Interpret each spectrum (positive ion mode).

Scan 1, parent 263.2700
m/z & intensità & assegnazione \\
104.992 & 71 &  \\
132.139 & 999 & C7H18NO+ \\
146.154 & 25 &  \\
219.093 & 10 &  \\
245.228 & 13 &  \\
Call: Tentative composition C14H35N2O2+. Estimated probability 0.74. Observed at 30.4 min.

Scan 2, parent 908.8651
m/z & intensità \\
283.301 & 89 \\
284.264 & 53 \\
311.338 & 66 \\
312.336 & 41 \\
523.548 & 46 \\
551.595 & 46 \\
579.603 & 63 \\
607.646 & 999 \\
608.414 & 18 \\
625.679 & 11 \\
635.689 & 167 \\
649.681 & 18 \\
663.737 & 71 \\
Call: Tentative composition C57H114NO6+. Observed at 30.4 min.

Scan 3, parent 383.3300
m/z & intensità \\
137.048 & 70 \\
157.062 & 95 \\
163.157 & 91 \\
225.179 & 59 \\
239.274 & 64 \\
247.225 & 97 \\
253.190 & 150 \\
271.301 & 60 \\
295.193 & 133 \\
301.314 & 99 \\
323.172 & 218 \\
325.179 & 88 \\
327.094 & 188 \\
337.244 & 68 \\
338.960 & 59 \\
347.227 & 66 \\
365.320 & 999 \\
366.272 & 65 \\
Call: Precursor loses H2O to 365.320. Tentative formulas, best first: C27H43O+ (score 0.48, explains 22%). Observed at 30.6 min.

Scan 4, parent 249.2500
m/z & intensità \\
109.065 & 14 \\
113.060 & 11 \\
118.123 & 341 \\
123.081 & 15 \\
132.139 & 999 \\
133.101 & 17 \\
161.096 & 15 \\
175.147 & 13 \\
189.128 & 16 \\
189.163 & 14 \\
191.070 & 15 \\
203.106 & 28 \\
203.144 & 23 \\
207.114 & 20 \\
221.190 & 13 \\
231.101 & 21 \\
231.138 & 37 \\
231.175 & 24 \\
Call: Not annotated. Observed at 30.7 min.

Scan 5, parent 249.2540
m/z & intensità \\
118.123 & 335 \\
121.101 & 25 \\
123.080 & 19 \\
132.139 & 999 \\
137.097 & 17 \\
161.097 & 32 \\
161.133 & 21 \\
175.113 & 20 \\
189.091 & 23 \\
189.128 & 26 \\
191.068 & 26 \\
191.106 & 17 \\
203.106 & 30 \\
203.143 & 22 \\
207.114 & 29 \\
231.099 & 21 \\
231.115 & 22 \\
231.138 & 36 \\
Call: By mass alone: 132.139 C7H18NO+, 118.123 C6H16NO+. Observed at 30.8 min.

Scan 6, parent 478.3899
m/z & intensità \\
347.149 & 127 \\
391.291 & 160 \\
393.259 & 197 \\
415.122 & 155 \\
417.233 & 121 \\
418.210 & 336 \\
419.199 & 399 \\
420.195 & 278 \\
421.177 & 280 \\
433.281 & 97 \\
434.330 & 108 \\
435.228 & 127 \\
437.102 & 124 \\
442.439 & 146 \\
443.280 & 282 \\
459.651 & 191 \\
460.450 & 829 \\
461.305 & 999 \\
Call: Tentative composition C29H52NO4+. A better scan would help confirm this. Observed at 30.9 min.

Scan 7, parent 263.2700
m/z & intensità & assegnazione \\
104.992 & 90 &  \\
132.139 & 999 & C7H18NO+ \\
146.154 & 21 &  \\
245.226 & 12 &  \\
Call: Tentative composition C14H35N2O2+. Estimated probability 0.74. Observed at 31.5 min.

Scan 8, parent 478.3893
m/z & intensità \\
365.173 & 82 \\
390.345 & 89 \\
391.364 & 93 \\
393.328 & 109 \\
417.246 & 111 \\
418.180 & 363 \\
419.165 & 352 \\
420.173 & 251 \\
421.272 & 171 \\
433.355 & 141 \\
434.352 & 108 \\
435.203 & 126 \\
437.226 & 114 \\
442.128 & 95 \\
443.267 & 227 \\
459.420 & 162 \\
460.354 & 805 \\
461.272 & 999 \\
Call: Tentative composition C29H52NO4+. A better scan would help confirm this. Observed at 31.6 min.

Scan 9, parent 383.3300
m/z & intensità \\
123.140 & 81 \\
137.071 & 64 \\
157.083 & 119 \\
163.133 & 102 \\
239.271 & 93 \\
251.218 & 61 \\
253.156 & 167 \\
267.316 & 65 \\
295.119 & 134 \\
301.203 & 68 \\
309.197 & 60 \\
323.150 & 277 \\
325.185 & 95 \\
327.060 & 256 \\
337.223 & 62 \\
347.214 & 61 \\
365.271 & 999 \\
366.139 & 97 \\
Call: By mass alone: 163.133 C8H19O3+, 137.071 C7H9N2O+. Observed at 31.6 min.

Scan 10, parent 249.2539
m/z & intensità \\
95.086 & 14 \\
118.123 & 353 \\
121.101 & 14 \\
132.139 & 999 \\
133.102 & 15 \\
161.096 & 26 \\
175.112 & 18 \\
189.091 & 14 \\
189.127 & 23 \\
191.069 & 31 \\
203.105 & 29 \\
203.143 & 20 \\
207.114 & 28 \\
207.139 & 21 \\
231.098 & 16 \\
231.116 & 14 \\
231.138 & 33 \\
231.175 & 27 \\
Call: By mass alone: 132.139 C7H18NO+, 118.123 C6H16NO+. Observed at 31.9 min.

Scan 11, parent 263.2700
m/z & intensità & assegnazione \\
104.992 & 89 &  \\
132.139 & 999 & C7H18NO+ \\
146.154 & 23 &  \\
245.227 & 10 &  \\
Call: Tentative composition C14H35N2O2+. Estimated probability 0.74. Observed at 32.0 min.

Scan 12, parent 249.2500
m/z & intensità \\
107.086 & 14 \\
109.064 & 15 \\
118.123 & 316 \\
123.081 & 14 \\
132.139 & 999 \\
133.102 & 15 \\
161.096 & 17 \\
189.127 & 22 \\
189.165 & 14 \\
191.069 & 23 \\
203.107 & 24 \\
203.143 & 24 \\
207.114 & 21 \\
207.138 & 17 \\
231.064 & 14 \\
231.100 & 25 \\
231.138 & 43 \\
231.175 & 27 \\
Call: Not annotated. Observed at 32.1 min.

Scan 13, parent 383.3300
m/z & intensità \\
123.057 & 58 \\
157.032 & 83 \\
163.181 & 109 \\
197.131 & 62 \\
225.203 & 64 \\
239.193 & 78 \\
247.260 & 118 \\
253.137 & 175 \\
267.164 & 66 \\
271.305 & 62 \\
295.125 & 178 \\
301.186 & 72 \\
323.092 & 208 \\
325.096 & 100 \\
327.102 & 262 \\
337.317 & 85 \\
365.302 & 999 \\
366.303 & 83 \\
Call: Tentative composition C27H43O+. A better scan would help confirm this. Observed at 32.2 min.

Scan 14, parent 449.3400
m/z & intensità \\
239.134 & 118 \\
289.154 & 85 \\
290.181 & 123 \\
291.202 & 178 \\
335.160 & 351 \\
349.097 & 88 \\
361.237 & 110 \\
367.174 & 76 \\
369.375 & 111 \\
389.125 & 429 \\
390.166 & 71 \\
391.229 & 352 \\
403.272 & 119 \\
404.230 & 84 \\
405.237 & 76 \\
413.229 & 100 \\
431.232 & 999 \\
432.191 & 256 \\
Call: Tentative composition C26H45N2O4+. A better scan would help confirm this. Observed at 32.5 min.

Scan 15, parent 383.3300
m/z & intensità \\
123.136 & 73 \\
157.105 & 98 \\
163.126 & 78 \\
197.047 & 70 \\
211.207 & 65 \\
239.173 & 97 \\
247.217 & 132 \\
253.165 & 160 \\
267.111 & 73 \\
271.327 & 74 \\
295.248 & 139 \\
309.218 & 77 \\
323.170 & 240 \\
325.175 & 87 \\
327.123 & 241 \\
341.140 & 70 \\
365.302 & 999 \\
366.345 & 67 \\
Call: Tentative composition C27H43O+. A better scan would help confirm this. Observed at 32.7 min.

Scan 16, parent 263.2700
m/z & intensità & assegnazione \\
104.992 & 96 &  \\
132.139 & 999 & C7H18NO+ \\
146.154 & 21 &  \\
245.154 & 13 &  \\
245.226 & 10 &  \\
Call: Tentative composition C14H35N2O2+. Estimated probability 0.74. Observed at 32.8 min.

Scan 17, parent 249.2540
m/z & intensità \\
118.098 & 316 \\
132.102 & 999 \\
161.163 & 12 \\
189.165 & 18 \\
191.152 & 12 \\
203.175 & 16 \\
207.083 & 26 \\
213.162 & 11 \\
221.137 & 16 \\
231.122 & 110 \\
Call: Unassigned. Observed at 33.1 min.

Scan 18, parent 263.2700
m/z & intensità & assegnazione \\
104.992 & 94 &  \\
132.139 & 999 & C7H18NO+ \\
146.154 & 20 &  \\
Call: Tentative composition C14H35N2O2+. Estimated probability 0.74. Observed at 33.3 min.

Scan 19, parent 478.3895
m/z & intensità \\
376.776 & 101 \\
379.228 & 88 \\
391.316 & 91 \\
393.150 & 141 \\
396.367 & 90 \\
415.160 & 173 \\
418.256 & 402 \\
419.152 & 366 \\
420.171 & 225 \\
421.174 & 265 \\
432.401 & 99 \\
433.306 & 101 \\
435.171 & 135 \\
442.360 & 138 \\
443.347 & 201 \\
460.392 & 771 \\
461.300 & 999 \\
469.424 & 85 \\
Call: Tentative composition C29H52NO4+. Observed at 33.3 min.

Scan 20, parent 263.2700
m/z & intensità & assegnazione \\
104.992 & 92 &  \\
132.139 & 999 & C7H18NO+ \\
146.154 & 20 &  \\
Call: Tentative composition C14H35N2O2+. Estimated probability 0.74. Observed at 33.8 min.

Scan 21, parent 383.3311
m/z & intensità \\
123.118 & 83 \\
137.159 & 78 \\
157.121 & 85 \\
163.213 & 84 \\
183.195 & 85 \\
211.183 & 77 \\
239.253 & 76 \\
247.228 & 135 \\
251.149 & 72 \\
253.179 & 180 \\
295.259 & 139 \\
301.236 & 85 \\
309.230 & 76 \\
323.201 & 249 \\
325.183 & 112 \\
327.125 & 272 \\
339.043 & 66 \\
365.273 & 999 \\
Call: Tentative composition C27H43O+. A better scan would help confirm this. Observed at 33.9 min.

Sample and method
Species: Homo sapiens
Mass spectrometer: LTQ Velos ETD
Study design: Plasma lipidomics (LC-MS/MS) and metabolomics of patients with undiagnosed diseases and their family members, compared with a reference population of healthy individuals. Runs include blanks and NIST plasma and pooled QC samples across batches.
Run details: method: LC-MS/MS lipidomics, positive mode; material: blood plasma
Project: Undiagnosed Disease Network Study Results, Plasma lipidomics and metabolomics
